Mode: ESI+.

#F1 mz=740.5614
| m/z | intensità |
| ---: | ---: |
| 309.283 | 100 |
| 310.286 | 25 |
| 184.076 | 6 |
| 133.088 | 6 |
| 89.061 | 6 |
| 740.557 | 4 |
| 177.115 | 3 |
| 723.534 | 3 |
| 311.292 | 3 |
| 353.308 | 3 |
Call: Ion C38H78NO12+, likely [M+NH4]+ of C38H74O12; structure open. A better scan would help confirm this. Eluted at 8.5 min.
Candidates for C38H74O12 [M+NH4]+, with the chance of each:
  CCCCCCCCC=CCCCCCCCC(=O)OCCOCCOCCOCCOCCOCCOCCOCCOCCOCCO (in silico) 0.16
  none of these 0.84
Peaks:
  740.557 = C38H78NO12+ (precursor)
  309.283 = C20H37O2+
  184.076 = C12H10NO+
  133.088 = C6H13O3+
  89.061 = C4H9O2+

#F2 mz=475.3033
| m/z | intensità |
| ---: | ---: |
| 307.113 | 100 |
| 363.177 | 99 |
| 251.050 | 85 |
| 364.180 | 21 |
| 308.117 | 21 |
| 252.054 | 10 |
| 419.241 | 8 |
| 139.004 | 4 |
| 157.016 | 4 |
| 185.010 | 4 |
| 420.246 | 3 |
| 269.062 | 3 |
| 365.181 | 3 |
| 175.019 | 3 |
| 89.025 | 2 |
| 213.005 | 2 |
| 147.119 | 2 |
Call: Ion C28H44O4P+, likely [M+H]+ of C28H43O4P; structure open. Class: Organic phosphoric acids and derivatives. Eluted at 8.1 min.
Candidates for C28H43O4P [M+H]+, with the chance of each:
  bis(2,4-ditert-butylphenyl) hydrogen phosphate, CC(C)(C)c1ccc(OP(=O)(O)Oc2ccc(C(C)(C)C)cc2C(C)(C)C)c(C(C)(C)C)c1 0.30
  bis(2,6-ditert-butylphenyl) hydrogen phosphate, CC(C)(C)c1cccc(C(C)(C)C)c1OP(=O)(O)Oc1c(C(C)(C)C)cccc1C(C)(C)C 0.07
  CC(C)(C)CC(C)(C)c1ccc(OP(=O)(O)Oc2ccc(C(C)(C)CC(C)(C)C)cc2)cc1 0.04
  bis(3,5-ditert-butylphenyl) hydrogen phosphate, CC(C)(C)c1cc(OP(=O)(O)Oc2cc(C(C)(C)C)cc(C(C)(C)C)c2)cc(C(C)(C)C)c1 0.03
  none of these 0.56
Peaks:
  419.241 = C24H36O4P+ (C4H8 lost)
  363.177 = C20H28O4P+
  307.113 = C16H20O4P+

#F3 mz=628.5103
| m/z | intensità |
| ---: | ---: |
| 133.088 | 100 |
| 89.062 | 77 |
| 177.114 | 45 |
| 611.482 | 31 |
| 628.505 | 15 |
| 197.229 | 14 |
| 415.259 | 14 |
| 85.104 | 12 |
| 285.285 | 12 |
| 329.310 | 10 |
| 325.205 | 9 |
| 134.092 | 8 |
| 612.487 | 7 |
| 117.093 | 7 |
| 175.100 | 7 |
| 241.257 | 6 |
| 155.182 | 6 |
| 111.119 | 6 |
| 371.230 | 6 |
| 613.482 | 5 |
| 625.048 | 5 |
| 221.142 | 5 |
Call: Precursor loses NH3 to 611.482. Small ions: 117.093 C6H13O2+, 89.062 C4H9O2+. Commonly read as 89.062 (polyethylene glycol unit), though other structures fit. Eluted at 8.1 min.

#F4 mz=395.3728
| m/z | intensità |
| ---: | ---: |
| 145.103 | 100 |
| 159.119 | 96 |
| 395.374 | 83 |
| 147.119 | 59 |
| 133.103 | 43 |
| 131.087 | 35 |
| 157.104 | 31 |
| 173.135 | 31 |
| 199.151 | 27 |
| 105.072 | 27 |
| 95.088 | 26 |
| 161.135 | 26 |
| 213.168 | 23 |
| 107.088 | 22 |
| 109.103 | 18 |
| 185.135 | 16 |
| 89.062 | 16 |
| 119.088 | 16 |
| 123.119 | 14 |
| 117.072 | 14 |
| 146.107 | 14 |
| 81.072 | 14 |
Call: Small ions: 123.119 C9H15+, 109.103 C8H13+, 107.088 C8H11+. Eluted at 7.8 min.

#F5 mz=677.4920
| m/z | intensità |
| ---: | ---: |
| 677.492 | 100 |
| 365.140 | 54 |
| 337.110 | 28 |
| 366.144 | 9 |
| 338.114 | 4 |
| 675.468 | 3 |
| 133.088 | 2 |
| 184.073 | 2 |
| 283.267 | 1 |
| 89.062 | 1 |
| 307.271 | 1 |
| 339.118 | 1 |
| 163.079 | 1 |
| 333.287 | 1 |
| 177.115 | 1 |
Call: Ion formula probably C38H70NaO8+. Another ion of the same compound would help confirm this. Eluted at 8.1 min.

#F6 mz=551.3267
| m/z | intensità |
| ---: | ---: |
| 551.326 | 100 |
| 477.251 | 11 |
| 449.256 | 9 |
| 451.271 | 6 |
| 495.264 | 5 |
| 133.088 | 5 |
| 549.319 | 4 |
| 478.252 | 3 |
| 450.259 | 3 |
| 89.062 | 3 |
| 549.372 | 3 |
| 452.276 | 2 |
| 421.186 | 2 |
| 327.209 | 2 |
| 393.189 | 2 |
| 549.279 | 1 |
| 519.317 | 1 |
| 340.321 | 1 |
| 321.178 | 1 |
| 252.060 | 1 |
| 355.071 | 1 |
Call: Ion C33H44FN2O4+, likely [M+H]+ of C33H43FN2O4; structure open. A better scan would help confirm this. Eluted at 8.5 min.
Candidates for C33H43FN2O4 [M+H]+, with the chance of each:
  Cc1nc2c(cc(C3CCC(C)(C)CC3)n2C)c(-c2cc(F)c3c(c2C)CCCO3)c1C(OC(C)(C)C)C(=O)O 0.27
  none of these 0.73
Peaks:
  551.326 = C33H44FN2O4+ (precursor)
  495.264 = C29H36FN2O4+ (C4H8 lost)
  477.251 = C30H34FO4+ (C3H10N2 lost)
  421.186 = C26H26FO4+
  393.189 = C25H26FO3+

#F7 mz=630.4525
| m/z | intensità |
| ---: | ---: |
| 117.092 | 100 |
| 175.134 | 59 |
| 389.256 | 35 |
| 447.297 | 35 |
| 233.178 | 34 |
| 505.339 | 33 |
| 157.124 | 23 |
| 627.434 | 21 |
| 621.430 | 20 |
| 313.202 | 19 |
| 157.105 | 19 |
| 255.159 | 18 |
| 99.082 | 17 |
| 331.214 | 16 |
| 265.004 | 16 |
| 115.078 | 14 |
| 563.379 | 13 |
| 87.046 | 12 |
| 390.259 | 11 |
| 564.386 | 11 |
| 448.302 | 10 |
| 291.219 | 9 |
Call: Ion formula probably C36H60N3O6+. This spectrum alone may not be enough to confirm it. Eluted at 8.6 min.
Peaks:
  564.386 = C34H50N3O4+ (C2H10O2 lost)
  505.339 = C33H45O4+
  313.202 = C17H29O5+
  291.219 = C15H31O5+
  255.159 = C14H23O4+
  175.134 = C9H19O3+
  157.124 = C9H17O2+
  117.092 = C6H13O2+
  115.078 = C6H11O2+
  99.082 = C6H11O+
  87.046 = C4H7O2+

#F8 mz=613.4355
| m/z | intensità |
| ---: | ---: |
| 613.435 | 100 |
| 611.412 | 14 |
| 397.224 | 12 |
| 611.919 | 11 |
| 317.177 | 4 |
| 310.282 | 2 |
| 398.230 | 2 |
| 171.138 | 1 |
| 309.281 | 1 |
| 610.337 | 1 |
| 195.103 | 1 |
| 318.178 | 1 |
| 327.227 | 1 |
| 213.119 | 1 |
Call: Ion formula C32H62NaO9+; adduct and structure open. Another ion of the same compound would help confirm this. Eluted at 8.6 min.

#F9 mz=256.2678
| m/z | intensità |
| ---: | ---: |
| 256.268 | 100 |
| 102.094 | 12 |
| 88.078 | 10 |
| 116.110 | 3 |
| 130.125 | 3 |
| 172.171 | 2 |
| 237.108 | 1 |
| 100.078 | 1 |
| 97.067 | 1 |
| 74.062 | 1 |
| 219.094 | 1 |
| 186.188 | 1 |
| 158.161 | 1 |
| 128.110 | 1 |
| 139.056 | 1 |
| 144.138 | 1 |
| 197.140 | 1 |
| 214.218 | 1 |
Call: Small ions: 130.125 C7H16NO+, 102.094 C5H12NO+, 74.062 C3H8NO+. Eluted at 7.8 min.

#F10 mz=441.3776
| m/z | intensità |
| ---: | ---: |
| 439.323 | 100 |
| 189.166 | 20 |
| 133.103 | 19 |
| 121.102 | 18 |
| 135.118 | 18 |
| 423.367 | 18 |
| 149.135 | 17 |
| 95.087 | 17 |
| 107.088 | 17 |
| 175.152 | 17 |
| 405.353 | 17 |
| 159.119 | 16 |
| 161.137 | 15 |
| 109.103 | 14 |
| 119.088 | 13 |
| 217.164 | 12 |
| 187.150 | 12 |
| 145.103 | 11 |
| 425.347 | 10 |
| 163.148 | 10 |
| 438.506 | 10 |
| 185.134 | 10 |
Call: Ion formula C30H49O2+; adduct and structure open. A better scan would help confirm this. Eluted at 8.4 min.
Candidates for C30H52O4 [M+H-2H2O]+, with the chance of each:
  Protopanaxatriol, CC(C)=CCCC(C)(O)C1CCC2(C)C1C(O)CC1C3(C)CCC(O)C(C)(C)C3C(O)CC12C 0.30
  none of these 0.70
Peaks:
  425.347 = C29H45O2+ (CH4 lost)
  423.367 = C30H47O+ (H2O lost)
  405.353 = C30H45+ (2 H2O lost)
  189.166 = C14H21+
  187.150 = C14H19+
  185.134 = C14H17+
  163.148 = C12H19+
  159.119 = C12H15+
  145.103 = C11H13+
  135.118 = C10H15+
  133.103 = C10H13+
  121.102 = C9H13+
  119.088 = C9H11+
  109.103 = C8H13+
  95.087 = C7H11+

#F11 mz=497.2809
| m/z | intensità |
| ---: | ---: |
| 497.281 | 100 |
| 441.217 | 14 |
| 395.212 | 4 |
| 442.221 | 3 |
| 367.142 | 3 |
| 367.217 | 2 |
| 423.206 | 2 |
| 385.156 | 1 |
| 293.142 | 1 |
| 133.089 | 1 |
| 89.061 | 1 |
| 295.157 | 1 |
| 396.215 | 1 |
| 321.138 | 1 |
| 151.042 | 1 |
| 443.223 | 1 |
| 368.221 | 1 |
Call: Precursor loses C4H8 to 441.217. Small ions: 89.061 C4H9O2+. Eluted at 7.7 min.

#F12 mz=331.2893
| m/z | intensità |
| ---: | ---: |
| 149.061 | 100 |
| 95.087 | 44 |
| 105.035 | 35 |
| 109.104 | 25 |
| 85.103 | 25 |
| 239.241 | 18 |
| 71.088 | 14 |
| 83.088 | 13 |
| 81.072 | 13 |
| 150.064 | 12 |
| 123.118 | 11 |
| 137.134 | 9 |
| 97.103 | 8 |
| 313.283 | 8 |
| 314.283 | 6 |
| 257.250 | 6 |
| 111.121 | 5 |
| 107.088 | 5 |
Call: Small ions: 123.118 C9H15+, 97.103 C7H13+, 95.087 C7H11+, 85.103 C6H13+. Eluted at 8.0 min.

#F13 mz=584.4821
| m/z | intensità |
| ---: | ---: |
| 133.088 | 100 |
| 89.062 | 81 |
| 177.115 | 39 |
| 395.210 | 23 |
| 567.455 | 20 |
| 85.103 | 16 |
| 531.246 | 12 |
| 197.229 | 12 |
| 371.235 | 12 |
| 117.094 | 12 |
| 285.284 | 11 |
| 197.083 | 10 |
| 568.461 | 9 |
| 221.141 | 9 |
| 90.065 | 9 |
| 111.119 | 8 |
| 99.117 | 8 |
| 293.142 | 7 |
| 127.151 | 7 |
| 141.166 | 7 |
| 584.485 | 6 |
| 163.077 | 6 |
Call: Ion formula probably C34H66NO6+. This spectrum alone may not be enough to confirm it. Eluted at 8.1 min.
Peaks:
  584.485 = C34H66NO6+ (precursor)
  197.229 = C14H29+
  197.083 = C10H13O4+
  163.077 = C10H11O2+
  141.166 = C10H21+
  111.119 = C8H15+
  99.117 = C7H15+
  85.103 = C6H13+

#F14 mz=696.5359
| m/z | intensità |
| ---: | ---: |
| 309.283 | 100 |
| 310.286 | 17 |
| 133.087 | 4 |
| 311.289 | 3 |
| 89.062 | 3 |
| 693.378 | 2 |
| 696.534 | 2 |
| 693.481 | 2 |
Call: [M+NH4]+ of C36H70O11; a weak lead is CCCCCCCCC=CCCCCCCCC(=O)OCCOCCOCCOCCOCCOCCOCCOCCOCCO or something close to it. Eluted at 8.5 min.
Candidates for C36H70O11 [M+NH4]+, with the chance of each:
  CCCCCCCCC=CCCCCCCCC(=O)OCCOCCOCCOCCOCCOCCOCCOCCOCCO 0.56
  none of these 0.44
Peaks:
  696.534 = C36H74NO11+ (precursor)
  309.283 = C20H37O2+
  133.087 = C6H13O3+

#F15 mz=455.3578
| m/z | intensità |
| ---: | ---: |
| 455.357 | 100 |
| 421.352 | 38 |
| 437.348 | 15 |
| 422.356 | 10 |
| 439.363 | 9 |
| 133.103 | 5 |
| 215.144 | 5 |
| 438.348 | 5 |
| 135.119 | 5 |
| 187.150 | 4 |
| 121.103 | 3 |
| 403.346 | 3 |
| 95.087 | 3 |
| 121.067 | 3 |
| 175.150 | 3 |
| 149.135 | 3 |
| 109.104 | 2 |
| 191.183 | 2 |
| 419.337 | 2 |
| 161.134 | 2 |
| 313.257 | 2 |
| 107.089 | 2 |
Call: Ion formula C30H47O3+; adduct and structure open. A better scan would help confirm this. Eluted at 8.1 min.

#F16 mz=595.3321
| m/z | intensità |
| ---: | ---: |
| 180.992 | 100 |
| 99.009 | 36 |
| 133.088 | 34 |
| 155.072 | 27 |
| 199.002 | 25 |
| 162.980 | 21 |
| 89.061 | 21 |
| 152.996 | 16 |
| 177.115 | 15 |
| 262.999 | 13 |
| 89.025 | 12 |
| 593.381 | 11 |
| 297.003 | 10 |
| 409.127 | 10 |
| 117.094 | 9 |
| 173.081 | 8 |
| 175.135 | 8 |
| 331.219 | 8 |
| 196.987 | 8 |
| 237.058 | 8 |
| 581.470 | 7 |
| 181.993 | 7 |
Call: Small ions: 99.009 C4H3O3+, 89.061 C4H9O2+. Commonly read as 89.061 (polyethylene glycol unit), though other structures fit. Eluted at 8.4 min.

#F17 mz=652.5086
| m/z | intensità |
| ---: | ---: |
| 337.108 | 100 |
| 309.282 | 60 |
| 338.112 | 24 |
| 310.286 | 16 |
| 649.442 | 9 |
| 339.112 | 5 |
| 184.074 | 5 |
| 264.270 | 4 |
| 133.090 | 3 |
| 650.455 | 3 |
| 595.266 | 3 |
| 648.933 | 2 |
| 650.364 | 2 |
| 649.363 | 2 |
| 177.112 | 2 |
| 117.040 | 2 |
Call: Ion formula C34H70NO10+; adduct and structure open. Eluted at 8.5 min.

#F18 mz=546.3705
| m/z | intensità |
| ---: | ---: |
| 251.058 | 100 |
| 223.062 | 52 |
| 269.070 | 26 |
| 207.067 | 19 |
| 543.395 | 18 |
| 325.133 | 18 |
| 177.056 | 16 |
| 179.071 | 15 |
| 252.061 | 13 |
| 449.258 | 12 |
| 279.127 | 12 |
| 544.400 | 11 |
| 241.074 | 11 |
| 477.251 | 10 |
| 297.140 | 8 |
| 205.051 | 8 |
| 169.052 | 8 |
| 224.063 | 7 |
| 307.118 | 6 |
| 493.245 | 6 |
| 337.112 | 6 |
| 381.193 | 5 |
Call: Ion C28H52NO9+, likely [M+NH4]+ of C28H48O9; structure open. Eluted at 8.5 min.
Peaks:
  251.058 = C12H11O6+
  223.062 = C11H11O5+
  207.067 = C11H11O4+
  205.051 = C11H9O4+
  179.071 = C10H11O3+
  177.056 = C10H9O3+

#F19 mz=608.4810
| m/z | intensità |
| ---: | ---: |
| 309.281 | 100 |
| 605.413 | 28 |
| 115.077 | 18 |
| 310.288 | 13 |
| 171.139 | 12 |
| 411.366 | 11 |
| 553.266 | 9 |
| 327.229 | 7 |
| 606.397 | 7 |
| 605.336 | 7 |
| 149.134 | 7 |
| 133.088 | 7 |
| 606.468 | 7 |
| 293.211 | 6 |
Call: Ion C32H66NO9+, likely [M+NH4]+ of C32H62O9; structure open. A better scan would help confirm this. Eluted at 8.6 min.
Candidates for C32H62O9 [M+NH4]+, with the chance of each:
  CCCCCCCCC=CCCCCCCCC(=O)OCCOCCOCCOCCOCCOCCOCCO (in silico) 0.13
  none of these 0.87
Peaks:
  309.281 = C20H37O2+
  293.211 = C18H29O3+
  171.139 = C10H19O2+
  149.134 = C11H17+
  115.077 = C6H11O2+

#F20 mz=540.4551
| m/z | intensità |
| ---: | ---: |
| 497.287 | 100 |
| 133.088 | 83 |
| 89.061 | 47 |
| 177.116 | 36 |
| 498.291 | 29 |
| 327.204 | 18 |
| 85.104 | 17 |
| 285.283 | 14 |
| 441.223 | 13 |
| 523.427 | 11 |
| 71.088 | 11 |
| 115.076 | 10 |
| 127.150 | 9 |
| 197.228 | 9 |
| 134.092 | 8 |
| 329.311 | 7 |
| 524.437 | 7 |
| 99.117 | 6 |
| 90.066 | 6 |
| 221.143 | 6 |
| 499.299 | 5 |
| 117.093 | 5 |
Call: Precursor loses NH3 to 523.427. Small ions: 127.150 C9H19+, 99.117 C7H15+, 89.061 C4H9O2+, 71.088 C5H11+. Commonly read as 89.061 (polyethylene glycol unit), though other structures fit. Eluted at 8.1 min.

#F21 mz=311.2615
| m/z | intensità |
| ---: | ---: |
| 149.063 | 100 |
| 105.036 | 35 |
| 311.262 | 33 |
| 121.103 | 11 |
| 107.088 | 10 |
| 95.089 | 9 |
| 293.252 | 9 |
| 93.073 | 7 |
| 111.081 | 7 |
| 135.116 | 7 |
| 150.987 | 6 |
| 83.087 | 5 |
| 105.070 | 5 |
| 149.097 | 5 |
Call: Small ions: 121.103 C9H13+, 83.087 C6H11+. Eluted at 7.7 min.

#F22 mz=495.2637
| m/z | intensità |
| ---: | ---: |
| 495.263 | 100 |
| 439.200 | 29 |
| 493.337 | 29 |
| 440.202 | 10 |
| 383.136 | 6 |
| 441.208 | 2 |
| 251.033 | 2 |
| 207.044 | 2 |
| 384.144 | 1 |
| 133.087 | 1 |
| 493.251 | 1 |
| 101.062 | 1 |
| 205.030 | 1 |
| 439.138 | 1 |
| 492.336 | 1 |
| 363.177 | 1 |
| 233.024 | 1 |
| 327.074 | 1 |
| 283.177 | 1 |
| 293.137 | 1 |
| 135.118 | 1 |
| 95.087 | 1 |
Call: Ion formula probably C30H40O4P+. A better scan would help confirm this. Eluted at 8.1 min.

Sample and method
Species: Homo sapiens
Mass spectrometer: maXis
Preparation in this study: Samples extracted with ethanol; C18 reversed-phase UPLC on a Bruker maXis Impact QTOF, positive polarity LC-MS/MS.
Clinical group: healthy late preterm infant
Method: C18 RP-UPLC maXis Impact positive mode
Material: oral cavity swab
